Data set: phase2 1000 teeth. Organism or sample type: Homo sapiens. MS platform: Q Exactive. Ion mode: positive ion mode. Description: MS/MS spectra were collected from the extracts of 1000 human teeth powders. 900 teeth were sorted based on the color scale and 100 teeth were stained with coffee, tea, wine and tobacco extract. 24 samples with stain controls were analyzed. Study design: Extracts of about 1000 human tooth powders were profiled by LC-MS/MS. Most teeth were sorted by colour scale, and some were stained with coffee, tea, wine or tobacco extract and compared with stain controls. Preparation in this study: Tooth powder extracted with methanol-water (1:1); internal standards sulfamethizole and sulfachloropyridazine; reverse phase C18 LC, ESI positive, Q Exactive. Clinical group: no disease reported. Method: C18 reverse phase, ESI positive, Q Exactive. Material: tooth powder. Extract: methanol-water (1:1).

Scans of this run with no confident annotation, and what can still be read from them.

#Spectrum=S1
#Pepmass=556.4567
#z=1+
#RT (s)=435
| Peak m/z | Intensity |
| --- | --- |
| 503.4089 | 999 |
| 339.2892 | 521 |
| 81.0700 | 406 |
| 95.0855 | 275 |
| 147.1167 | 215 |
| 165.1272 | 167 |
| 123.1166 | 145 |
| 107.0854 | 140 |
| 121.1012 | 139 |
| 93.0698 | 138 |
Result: Best ion formula, uncertain: C32H62NO6+. (p = 0.59).
Fragment ions: 503.4089 = C32H55O4+ (loss of 2 H2O + NH3); 339.2892 = C21H39O3+; 165.1272 = C11H17O+; 147.1167 = C11H15+; 123.1166 = C9H15+; 121.1012 = C9H13+; 107.0854 = C8H11+; 95.0855 = C7H11+; 93.0698 = C7H9+; 81.0700 = C6H9+

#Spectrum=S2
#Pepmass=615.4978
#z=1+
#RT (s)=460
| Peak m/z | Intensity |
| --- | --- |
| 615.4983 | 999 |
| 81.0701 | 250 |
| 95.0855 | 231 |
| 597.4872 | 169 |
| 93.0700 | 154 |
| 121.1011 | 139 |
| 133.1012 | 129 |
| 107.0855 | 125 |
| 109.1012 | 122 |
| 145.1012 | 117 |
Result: Best ion formula, uncertain: C39H67O5+. (p = 0.83).
Fragment ions: 615.4983 = precursor; 597.4872 = C39H65O4+ (loss of H2O); 145.1012 = C11H13+; 133.1012 = C10H13+; 121.1011 = C9H13+; 109.1012 = C8H13+; 107.0855 = C8H11+; 95.0855 = C7H11+; 93.0700 = C7H9+; 81.0701 = C6H9+

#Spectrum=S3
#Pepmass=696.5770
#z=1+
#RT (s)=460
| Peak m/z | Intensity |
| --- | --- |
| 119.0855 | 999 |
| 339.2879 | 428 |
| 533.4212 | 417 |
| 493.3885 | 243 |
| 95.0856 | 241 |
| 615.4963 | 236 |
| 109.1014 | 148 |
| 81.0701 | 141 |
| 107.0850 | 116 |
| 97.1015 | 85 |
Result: Likely formula C41H74O7 ([M+NH4]+, ion C41H78NO7+). (p = 0.81).
Fragment ions: 615.4963 = C39H67O5+ (loss of C2H11NO2); 493.3885 = C30H53O5+; 339.2879 = C21H39O3+; 119.0855 = C9H11+; 109.1014 = C8H13+; 107.0850 = C8H11+; 97.1015 = C7H13+; 95.0856 = C7H11+; 81.0701 = C6H9+
